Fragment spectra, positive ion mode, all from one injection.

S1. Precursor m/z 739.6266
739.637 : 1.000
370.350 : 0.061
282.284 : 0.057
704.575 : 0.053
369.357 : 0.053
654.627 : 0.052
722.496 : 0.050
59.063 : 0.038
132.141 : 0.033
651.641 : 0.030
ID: No confident formula. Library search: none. Retention time: 513 s.

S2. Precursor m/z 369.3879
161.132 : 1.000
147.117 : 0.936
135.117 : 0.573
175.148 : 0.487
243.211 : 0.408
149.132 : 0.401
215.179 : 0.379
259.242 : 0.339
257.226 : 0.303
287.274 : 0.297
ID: Low-mass fragments fit 161.132 C12H17+, 149.132 C11H17+, 147.117 C11H15+, 135.117 C10H15+. No confident formula. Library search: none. Retention time: 642 s.

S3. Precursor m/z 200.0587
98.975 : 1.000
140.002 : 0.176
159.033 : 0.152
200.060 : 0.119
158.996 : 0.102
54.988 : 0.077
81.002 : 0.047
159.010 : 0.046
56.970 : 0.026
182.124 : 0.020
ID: Reads as calcium adduct ion (CaC7H14NO3+). Estimated probability 0.58. Retention time: 522 s.

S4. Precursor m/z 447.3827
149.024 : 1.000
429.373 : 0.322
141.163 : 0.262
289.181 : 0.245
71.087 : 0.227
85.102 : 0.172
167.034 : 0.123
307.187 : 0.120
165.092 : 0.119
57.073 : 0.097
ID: Mass differences fit H2O to 429.373. Low-mass fragments fit 165.092 C10H13O2+, 141.163 C10H21+, 85.102 C6H13+. No confident formula. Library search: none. Retention time: 329 s.

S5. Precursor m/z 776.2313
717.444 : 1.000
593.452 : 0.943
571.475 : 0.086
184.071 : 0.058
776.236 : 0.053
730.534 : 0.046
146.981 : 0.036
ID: Likely siloxane background ion. This scan alone may not settle the call. Estimated probability 0.93. Retention time: 332 s.

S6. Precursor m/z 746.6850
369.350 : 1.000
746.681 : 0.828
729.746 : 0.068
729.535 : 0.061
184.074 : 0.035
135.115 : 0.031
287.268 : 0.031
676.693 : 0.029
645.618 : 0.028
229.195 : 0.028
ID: Probably CE 24:4, C51H84O2, as [M+NH4]+. Estimated probability 0.72. Retention time: 666 s.
Peak formulas, by exact mass: 369.350 = C27H45+; 746.681 = C51H88NO2+ precursor

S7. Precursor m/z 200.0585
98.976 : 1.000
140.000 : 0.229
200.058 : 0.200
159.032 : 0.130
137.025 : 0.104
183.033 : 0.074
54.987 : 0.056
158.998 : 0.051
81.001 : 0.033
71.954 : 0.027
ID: Reads as calcium adduct ion (CaC7H14NO3+). Estimated probability 0.58. Retention time: 707 s.

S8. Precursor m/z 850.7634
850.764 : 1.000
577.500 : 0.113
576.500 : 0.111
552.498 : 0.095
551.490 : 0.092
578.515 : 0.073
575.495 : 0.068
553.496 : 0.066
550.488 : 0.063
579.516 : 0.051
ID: No confident formula. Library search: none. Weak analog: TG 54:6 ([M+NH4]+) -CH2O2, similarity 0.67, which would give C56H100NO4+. Retention time: 609 s.

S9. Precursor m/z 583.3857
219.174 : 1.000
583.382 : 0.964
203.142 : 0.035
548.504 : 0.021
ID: Tentative composition C33H51N4O5+. Estimated probability 0.57. Retention time: 339 s.
Peak formulas, by exact mass: 219.174 = C15H23O+; 583.382 = C33H51N4O5+ precursor
Chance of each structure for C33H47N3O5 [M+NH4]+: CC(C)(C)c1cc(Cn2c(=O)[nH]c(=O)n(Cc3cc(C(C)(C)C)c(O)c(C(C)(C)C)c3)c2=O)cc(C(C)(C)C)c1O: 0.46; something else: 0.54

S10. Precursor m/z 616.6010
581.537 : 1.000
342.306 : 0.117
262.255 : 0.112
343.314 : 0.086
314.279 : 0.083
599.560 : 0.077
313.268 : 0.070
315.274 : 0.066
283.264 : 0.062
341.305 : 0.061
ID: Composition C41H78NO2+; not identified further. This scan alone may not settle the call. Some main peaks are unassigned, so the spectrum may be mixed. Retention time: 503 s.

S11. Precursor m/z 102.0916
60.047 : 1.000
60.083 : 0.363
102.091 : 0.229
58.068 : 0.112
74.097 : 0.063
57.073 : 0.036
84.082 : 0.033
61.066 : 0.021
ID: Tentative composition C5H12NO+. Retention time: 573 s.

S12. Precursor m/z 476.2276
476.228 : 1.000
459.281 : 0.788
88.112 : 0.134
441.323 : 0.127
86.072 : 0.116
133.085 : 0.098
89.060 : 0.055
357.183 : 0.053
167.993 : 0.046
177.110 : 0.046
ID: Low-mass fragments fit 89.060 C4H9O2+, 88.112 C5H14N+. No confident formula. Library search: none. Retention time: 734 s.

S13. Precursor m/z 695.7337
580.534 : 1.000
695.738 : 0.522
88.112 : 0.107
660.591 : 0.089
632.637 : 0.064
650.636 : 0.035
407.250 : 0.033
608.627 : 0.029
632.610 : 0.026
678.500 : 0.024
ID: Likely inorganic or metal-containing ion. Estimated probability 0.80. Retention time: 536 s.

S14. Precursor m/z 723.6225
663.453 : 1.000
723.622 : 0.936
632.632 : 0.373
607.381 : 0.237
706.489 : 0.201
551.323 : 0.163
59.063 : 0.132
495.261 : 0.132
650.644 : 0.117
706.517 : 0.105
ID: Tentative composition C43H83N2O6+. Another ion of the same compound would help confirm this. Retention time: 530 s.

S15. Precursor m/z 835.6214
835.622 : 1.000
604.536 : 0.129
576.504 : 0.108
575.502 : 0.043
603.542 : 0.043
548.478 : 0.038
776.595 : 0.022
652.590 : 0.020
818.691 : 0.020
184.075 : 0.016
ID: Tentative composition C51H88KO6+. Retention time: 569 s.
Peak formulas, by exact mass: 548.478 = C35H64O4+•; 575.502 = C37H67O4+; 576.504 = C39H69K+•; 604.536 = C41H73K+•; 835.622 = C51H88KO6+ precursor

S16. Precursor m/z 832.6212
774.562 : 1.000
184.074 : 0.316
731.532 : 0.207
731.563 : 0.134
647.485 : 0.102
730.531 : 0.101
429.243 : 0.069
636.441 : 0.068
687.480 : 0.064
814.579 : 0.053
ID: Tentative composition C49H87NO7P+. Retention time: 333 s.

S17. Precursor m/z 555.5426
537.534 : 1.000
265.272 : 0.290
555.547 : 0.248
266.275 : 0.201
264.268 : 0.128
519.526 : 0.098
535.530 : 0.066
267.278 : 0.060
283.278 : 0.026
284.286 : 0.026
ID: Mass differences fit H2O to 537.534. Tentative formulas, best first: C34H71N2O3+ (score 0.81, explains 52%). The first would be C34H70N2O3 as [M+H]+. Assuming C34H71N2O3+: assigned ions: 537.534 C34H69N2O2+, 519.526 C34H67N2O+, 264.268 C18H34N+. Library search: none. Retention time: 428 s.

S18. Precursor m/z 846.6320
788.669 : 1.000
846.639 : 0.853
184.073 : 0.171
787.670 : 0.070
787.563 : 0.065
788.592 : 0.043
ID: Tentative composition C48H90NNaO7P+. This scan alone may not settle the call. Retention time: 458 s.

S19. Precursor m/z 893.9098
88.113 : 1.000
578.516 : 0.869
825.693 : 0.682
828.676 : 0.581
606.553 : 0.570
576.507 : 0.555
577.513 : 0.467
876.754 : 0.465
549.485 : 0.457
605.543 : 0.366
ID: Low-mass fragments fit 88.113 C5H14N+. No confident formula. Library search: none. Retention time: 604 s.

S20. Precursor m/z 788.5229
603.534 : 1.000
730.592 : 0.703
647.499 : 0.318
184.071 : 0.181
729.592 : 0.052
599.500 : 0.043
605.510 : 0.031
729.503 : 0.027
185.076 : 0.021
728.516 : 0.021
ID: Tentative composition C45H75NO8P+. This scan alone may not settle the call. Retention time: 358 s.

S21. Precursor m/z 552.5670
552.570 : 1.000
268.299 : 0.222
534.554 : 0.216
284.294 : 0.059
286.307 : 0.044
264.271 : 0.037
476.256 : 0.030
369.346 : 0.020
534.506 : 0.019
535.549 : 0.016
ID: Tentative composition C36H74NO2+. This scan alone may not settle the call. Retention time: 479 s.

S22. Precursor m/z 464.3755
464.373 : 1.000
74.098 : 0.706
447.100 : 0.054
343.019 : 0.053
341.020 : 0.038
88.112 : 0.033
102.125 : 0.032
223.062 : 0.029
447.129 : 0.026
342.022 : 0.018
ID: Tentative composition C28H50NO4+. This scan alone may not settle the call. Retention time: 673 s.

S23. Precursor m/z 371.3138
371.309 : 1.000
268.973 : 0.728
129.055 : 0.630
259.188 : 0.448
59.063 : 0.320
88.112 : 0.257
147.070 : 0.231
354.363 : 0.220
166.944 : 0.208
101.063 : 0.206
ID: Low-mass fragments fit 129.055 C6H9O3+, 88.112 C5H14N+. No confident formula. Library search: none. Retention time: 575 s.

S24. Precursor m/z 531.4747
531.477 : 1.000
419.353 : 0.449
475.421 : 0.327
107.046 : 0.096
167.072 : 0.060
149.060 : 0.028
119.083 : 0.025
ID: Tentative composition C35H63O3+. Another ion of the same compound would help confirm this. Retention time: 489 s.

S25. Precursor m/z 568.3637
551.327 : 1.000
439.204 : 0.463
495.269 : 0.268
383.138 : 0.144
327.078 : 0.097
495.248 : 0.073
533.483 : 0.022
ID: Tentative formulas, best first: C31H54NO6S+ (score 0.14, explains 72%). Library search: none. Retention time: 339 s.

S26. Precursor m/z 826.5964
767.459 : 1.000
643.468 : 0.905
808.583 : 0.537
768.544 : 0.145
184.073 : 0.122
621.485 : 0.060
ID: Tentative composition C46H85NO9P+. This scan alone may not settle the call. Estimated probability 0.56. Retention time: 328 s.
Peak formulas, by exact mass: 184.073 = C5H15NO4P+; 621.485 = C34H70O7P+; 643.468 = C36H68O7P+; 808.583 = C46H83NO8P+

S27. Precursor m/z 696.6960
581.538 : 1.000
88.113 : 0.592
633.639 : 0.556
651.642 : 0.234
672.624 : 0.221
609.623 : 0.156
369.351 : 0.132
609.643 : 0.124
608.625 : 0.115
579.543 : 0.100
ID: Likely inorganic or metal-containing ion. Estimated probability 0.80. Retention time: 533 s.

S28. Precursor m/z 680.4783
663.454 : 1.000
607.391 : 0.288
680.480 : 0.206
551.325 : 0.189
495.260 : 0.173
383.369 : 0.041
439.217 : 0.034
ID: Likely Tris(2,4-di-tert-butylphenyl)phosphate, CC(C)(C)c1ccc(OP(=O)(Oc2ccc(C(C)(C)C)cc2C(C)(C)C)Oc2ccc(C(C)(C)C)cc2C(C)(C)C)c(C(C)(C)C)c1 (C42H63O4P, [M+NH4]+). Estimated probability 0.73. Retention time: 671 s.
Peak formulas, by exact mass: 383.369 = C28H47+; 551.325 = C34H48O4P+; 607.391 = C38H56O4P+; 663.454 = C42H64O4P+; 680.480 = C42H67NO4P+ precursor
Chance of each structure for C42H63O4P [M+NH4]+: Tris(2,4-di-tert-butylphenyl)phosphate, CC(C)(C)c1ccc(OP(=O)(Oc2ccc(C(C)(C)C)cc2C(C)(C)C)Oc2ccc(C(C)(C)C)cc2C(C)(C)C)c(C(C)(C)C)c1: 0.73; tris(3,5-ditert-butylphenyl) phosphate, CC(C)(C)c1cc(OP(=O)(Oc2cc(C(C)(C)C)cc(C(C)(C)C)c2)Oc2cc(C(C)(C)C)cc(C(C)(C)C)c2)cc(C(C)(C)C)c1: 0.04; something else: 0.23

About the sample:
Source: Homo sapiens
Study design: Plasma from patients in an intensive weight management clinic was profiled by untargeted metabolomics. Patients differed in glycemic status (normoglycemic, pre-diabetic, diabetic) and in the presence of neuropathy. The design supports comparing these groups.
Material: plasma
Method: reversed-phase LC-MS QTOF positive mode
Neuropathy: no neuropathy
Clinical group: Normoglycemic
Data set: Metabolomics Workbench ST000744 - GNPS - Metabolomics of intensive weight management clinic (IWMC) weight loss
